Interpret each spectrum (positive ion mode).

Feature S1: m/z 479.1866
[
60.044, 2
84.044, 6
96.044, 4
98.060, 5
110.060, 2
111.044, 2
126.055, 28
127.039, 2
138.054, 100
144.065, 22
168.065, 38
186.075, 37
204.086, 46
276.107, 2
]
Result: Likely (NAG)(NAM)-None, CC(=O)NC1C(OC2C(CO)OC(O)C(NC(C)=O)C2OC(C)C(=O)O)OC(CO)C(O)C1O or a close isomer (C19H32N2O13, [M+H-H2O]+). Class: Organooxygen compounds. Observed at 2.6 min.
Annotated peaks: 84.044: C4H6NO+; 98.060: C5H8NO+; 126.055: C6H8NO2+; 138.054: C7H8NO2+; 144.065: C6H10NO3+; 168.065: C8H10NO3+; 186.075: C8H12NO4+; 204.086: C8H14NO5+
Candidates, with the chance of each: (NAG)(NAM)-None, CC(=O)NC1C(OC2C(CO)OC(O)C(NC(C)=O)C2OC(C)C(=O)O)OC(CO)C(O)C1O as [M+H-H2O]+ (0.48); (NAG)(anNAM)-None, CC(=O)NC1C(OC2C3COC(O3)C(NC(C)=O)C2OC(C)C(=O)O)OC(CO)C(O)C1O as [M+H]+ (0.07); beta-MurNAc-(1->4)-GlcpNAc, CC(=O)NC1C(O)OC(CO)C(OC2OC(CO)C(O)C(OC(C)C(=O)O)C2NC(C)=O)C1O as [M+H-H2O]+ (0.07); CC(=O)NC1C(OC(=O)C(C)OC2C(O)C(CO)OC(O)C2NC(C)=O)OC(CO)C(O)C1O as [M+H-H2O]+ (0.03); something else (0.35)

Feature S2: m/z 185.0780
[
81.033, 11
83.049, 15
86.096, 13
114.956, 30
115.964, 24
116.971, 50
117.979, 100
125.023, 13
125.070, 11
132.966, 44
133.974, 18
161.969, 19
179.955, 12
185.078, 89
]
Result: Fragments with one fitting formula: 125.070 C6H9N2O+, 125.023 C6H5O3+. Observed at 2.3 min.

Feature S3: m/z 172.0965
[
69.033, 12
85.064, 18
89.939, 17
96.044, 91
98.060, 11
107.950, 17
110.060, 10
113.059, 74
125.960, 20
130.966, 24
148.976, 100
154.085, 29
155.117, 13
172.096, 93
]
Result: Tentative composition C8H14NO3+. Observed at 2.3 min.
Annotated peaks: 69.033: C4H5O+; 85.064: C5H9O+; 96.044: C5H6NO+; 98.060: C5H8NO+; 110.060: C6H8NO+; 113.059: C6H9O2+; 154.085: C8H12NO2+; 172.096: precursor

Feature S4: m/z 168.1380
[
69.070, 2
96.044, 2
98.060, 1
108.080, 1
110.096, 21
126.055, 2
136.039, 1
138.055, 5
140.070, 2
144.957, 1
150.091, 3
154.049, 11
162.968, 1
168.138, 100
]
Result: Tentative composition C10H18NO+. Observed at 2.5 min.
Annotated peaks: 69.070: C5H9+; 96.044: C5H6NO+; 98.060: C5H8NO+; 110.096: C7H12N+; 168.138: precursor

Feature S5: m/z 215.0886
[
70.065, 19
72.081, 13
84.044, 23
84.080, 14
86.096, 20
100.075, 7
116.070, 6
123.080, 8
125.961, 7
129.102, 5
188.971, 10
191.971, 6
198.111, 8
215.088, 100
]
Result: Fragments with one fitting formula: 84.080 C5H10N+, 84.044 C4H6NO+, 72.081 C4H10N+, 70.065 C4H8N+. Observed at 2.6 min.

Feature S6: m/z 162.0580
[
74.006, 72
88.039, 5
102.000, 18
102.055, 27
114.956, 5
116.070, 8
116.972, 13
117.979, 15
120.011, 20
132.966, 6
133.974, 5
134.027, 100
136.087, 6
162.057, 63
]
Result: Tentative composition C6H12NO2S+. The call may need more than this one scan. Observed at 2.5 min.
Annotated peaks: 74.006: C2H4NS+; 88.039: C3H6NO2+; 102.000: C3H4NOS+; 102.055: C4H8NO2+; 116.070: C5H10NO2+; 120.011: C3H6NO2S+; 134.027: C4H8NO2S+; 162.057: precursor
Candidates for C6H11NO2S [M+H]+, with the chance of each: S-allyl-L-cysteine, C=CCSCC(N)C(=O)O (0.23); something else (0.77)

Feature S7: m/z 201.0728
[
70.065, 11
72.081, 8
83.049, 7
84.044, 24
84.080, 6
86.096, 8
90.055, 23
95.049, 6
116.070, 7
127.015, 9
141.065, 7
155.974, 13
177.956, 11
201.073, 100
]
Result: Fragments with one fitting formula: 141.065 C6H9N2O2+, 90.055 C3H8NO2+, 84.044 C4H6NO+, 70.065 C4H8N+. Observed at 2.2 min.

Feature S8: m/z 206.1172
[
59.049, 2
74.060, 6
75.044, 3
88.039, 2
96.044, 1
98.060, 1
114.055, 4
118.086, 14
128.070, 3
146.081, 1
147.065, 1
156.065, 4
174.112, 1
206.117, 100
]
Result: Tentative composition C12H16NO2+. Observed at 2.1 min.
Annotated peaks: 59.049: C3H7O+; 74.060: C3H8NO+; 75.044: C3H7O2+; 88.039: C3H6NO2+; 96.044: C5H6NO+; 98.060: C5H8NO+; 114.055: C5H8NO2+; 118.086: C5H12NO2+; 128.070: C6H10NO2+; 206.117: precursor

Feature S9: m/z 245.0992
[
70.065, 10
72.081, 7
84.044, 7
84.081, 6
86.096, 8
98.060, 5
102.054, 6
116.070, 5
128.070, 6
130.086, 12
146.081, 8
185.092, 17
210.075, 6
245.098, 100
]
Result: Fragments with one fitting formula: 128.070 C6H10NO2+, 116.070 C5H10NO2+, 102.054 C4H8NO2+, 98.060 C5H8NO+, 86.096 C5H12N+, 84.081 C5H10N+, 84.044 C4H6NO+, 72.081 C4H10N+, 70.065 C4H8N+. Observed at 2.3 min.

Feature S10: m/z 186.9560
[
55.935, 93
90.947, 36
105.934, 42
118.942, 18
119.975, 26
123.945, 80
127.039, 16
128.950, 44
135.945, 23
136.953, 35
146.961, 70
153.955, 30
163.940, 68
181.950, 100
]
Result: Reads as inorganic or metal-containing ion. Observed at 2.4 min.

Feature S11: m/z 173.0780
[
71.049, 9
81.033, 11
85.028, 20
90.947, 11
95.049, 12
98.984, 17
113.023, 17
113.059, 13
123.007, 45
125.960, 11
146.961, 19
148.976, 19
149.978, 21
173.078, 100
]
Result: Reads as inorganic or metal-containing ion. A better scan would help confirm this. Observed at 2.1 min.

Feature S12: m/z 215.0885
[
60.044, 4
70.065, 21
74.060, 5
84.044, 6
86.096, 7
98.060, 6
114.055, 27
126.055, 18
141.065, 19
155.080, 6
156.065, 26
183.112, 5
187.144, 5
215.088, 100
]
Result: Fragments with one fitting formula: 156.065 C7H10NO3+, 141.065 C6H9N2O2+, 98.060 C5H8NO+, 84.044 C4H6NO+, 74.060 C3H8NO+, 70.065 C4H8N+, 60.044 C2H6NO+. Observed at 2.0 min.

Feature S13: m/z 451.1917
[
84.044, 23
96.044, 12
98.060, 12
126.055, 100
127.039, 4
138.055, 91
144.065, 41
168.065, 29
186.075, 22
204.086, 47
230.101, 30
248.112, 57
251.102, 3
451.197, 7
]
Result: Tentative composition C18H31N2O11+. Observed at 2.5 min.
Annotated peaks: 84.044: C4H6NO+; 96.044: C5H6NO+; 98.060: C5H8NO+; 126.055: C6H8NO2+; 138.055: C7H8NO2+; 144.065: C6H10NO3+; 168.065: C8H10NO3+; 186.075: C8H12NO4+; 204.086: C8H14NO5+; 230.101: C10H16NO5+; 248.112: C10H18NO6+

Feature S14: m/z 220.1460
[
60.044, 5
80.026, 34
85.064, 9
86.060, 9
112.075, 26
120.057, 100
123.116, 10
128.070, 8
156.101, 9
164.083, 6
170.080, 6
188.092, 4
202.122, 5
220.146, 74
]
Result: C11H23ClNO+; most likely C11H22ClNO as [M+H]+. No structure assigned. Observed at 2.6 min.
Annotated peaks: 60.044: C2H6NO+; 80.026: C2H7ClN+; 85.064: C5H9O+; 86.060: C4H8NO+; 120.057: C5H11ClN+; 123.116: C9H15+; 164.083: C7H15ClNO+; 220.146: precursor
Candidates for C11H22ClNO [M+H]+, with the chance of each: CC1(C)CC(O)CC(C)(C)N1CCCl (in silico) (0.21); something else (0.79)

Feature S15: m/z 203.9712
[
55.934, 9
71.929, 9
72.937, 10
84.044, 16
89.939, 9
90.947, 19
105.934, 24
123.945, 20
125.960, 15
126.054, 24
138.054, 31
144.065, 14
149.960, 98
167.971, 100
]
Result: Reads as inorganic or metal-containing ion. Observed at 2.1 min.

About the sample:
Source given for the study: environmental samples
Study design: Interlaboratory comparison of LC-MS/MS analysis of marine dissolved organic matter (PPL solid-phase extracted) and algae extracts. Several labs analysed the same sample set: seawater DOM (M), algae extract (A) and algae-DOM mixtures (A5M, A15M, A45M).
Material: algae extract 45% in marine DOM
Extract: PPL solid-phase extraction
Method: laboratory 16
Study: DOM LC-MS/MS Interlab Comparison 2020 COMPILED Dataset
